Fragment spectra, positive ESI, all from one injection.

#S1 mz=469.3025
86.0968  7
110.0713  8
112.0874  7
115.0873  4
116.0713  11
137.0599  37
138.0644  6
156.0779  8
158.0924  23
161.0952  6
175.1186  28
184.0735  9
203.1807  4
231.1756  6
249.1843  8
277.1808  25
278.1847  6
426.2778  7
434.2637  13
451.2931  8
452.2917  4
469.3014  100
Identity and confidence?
Formula candidates: C23H41N4O6+, score 0.21. Mass differences fit H2O to 451.2931. By mass alone: 158.0924 C6H12N3O2+, 116.0713 C5H10NO2+, 115.0873 C5H11N2O+, 110.0713 C5H8N3+, 86.0968 C5H12N+. Commonly read as 110.0713 (histidine immonium), though other structures fit. Elutes at 4.6 min.

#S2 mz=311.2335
84.0810  68 C5H10N+
85.0858  6
93.0696  6 C7H9+
110.0707  6
120.0850  6
121.1002  6
124.0742  6
140.0704  7 C7H10NO2+
141.0714  6
182.1549  100 C11H20NO+
183.1599  10
222.1850  6 C14H24NO+
230.1943  9
236.1631  10
236.2019  27 C15H26NO+
237.2072  7
246.1851  8 C16H24NO+
264.1984  33
265.1989  6
265.2267  18
274.1800  16
309.2534  46
Identity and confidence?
Ion C17H31N2O3+, likely [M+H]+ of C17H30N2O3; structure open. (p = 0.79). Elutes at 4.6 min.

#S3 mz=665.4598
86.0967  39 C5H12N+
159.0910  22
183.1498  89 C10H19N2O+
184.0733  20 C9H12O4+•
195.1122  14 C8H13N5O+•
211.1451  100 C11H19N2O2+
215.0843  16
227.1766  12 C12H23N2O2+
308.1991  68
318.1811  16
324.2322  13
328.1678  27
393.2878  38
421.2799  54
422.2838  20
455.3246  22 C23H43N4O5+
464.2833  20
534.3689  28
535.3692  14
552.3731  84
553.3789  23
665.4623  45 C34H61N6O7+ precursor
What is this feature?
Tentative composition C34H61N6O7+. (p = 0.54). Elutes at 4.6 min.
Possible structures for C34H60N6O7 [M+H]+ (probability): 37% CC(C)CC(N)C(=O)N1CCCC1C(=O)N1CCCC1C(=O)NC(CC(C)C)C(=O)NC(CC(C)C)C(=O)NC(CC(C)C)C(=O)O; 63% other

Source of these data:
Source: Kyphosus
Acquired on: maXis
Sample metadata: method: polar C18, ESI positive, DDA, maXis HD; extract: 50% MeOH/H2O; material: gut digesta; gut section: midgut 2
Dataset: Fishgut Samples from Kona June 2019
MassIVE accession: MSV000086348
